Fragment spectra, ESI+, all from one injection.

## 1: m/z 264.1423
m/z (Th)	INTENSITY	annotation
264.1425	100.0	precursor
250.1034	1.8
249.1161	6.9
248.1098	15.2
221.0875	18.3	C12H15NOS+•
207.0694	5.4
206.0645	38.3	C11H12NOS+ (C4H10 lost)
205.0587	4.4
178.0671	2.0
178.0209	1.9
C15H22NOS+; most likely C15H21NOS as [M+H]+. No structure assigned. Estimated probability 0.89. tR 443 s.

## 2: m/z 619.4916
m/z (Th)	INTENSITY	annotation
322.2445	19.7
321.2411	100.0	C18H34NaO3+
Tentative composition C36H68NaO6+. Estimated probability 0.82. tR 471 s.

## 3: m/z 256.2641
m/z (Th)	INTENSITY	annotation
256.2646	100.0	precursor
116.1076	3.0	C6H14NO+
102.0919	13.6	C5H12NO+
88.0756	9.5	C4H10NO+
[M+H]+ of C16H33NO; probably Palmitamide, CCCCCCCCCCCCCCCC(N)=O or a near isomer. Likely class: Fatty Acyls. Estimated probability 0.77. tR 498 s.
Chance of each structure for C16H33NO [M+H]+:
Palmitamide, CCCCCCCCCCCCCCCC(N)=O 0.77
something else 0.23

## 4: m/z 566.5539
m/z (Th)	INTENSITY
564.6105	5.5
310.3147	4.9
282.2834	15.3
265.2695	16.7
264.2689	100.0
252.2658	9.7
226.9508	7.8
Tentative composition C36H72NO3+. Another ion of the same compound would help confirm this. tR 725 s.

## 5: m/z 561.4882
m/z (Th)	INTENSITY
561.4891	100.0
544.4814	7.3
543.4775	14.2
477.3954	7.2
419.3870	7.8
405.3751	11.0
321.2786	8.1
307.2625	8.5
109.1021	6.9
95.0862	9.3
The ion is C36H65O4+. A better scan would help confirm this. tR 517 s.

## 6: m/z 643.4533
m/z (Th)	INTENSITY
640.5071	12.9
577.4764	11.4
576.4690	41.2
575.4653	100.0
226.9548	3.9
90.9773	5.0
Tentative formulas, best first: C36H68O5PS+, score 0.09. tR 693 s.

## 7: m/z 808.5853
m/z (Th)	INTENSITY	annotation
808.5836	100.0	precursor
751.5181	15.3
750.5127	35.1
749.5087	66.6
627.5298	11.4
626.5224	24.5
625.5181	60.2
604.5408	15.5
603.5349	26.7	C37H72NaO4+
146.9822	89.7	C2H5NaO4P+
C44H84NNaO8P+; most likely C44H84NO8P as [M+Na]+. No structure assigned. Likely class: Glycerophospholipids. Estimated probability 0.71. tR 569 s.

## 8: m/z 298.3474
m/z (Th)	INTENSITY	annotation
298.3478	100.0	precursor
187.2281	5.0
186.2230	16.1	C12H28N+
159.1940	2.3
158.1923	11.1
156.1761	2.7	C10H22N+
The ion is C20H44N+. Likely class: Organonitrogen compounds. A better scan would help confirm this. Estimated probability 0.98. tR 441 s.

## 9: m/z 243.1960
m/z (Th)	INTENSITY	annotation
165.1641	12.4	C12H21+ (C2H6O3 lost)
133.1017	7.6	C10H13+
123.1181	14.8	C9H15+
109.1016	51.9	C8H13+
96.0887	6.7
95.0864	100.0	C7H11+
91.0555	11.0	C7H7+
83.0857	13.9	C6H11+
81.0710	34.7	C6H9+
67.0560	7.7
C14H27O3+; most likely C14H26O3 as [M+H]+. No structure assigned. Estimated probability 0.86. tR 420 s.

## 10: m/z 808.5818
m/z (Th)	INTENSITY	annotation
808.5829	100.0	precursor
751.5214	15.6
750.5122	32.8
749.5092	68.9
626.5229	29.3
625.5167	65.6
603.5347	38.5	C37H72NaO4+
569.5312	15.2
301.2128	35.9
146.9819	90.1	C2H5NaO4P+
The ion is C44H84NNaO8P+. Likely class: Glycerophospholipids. Estimated probability 0.95. tR 533 s.

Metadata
Source given for the study: food metagenome
Instrument: maXis
Sample: material: beef; method: C18 reversed-phase UHPLC, maXis Impact, positive mode; extract: ethanol
Project: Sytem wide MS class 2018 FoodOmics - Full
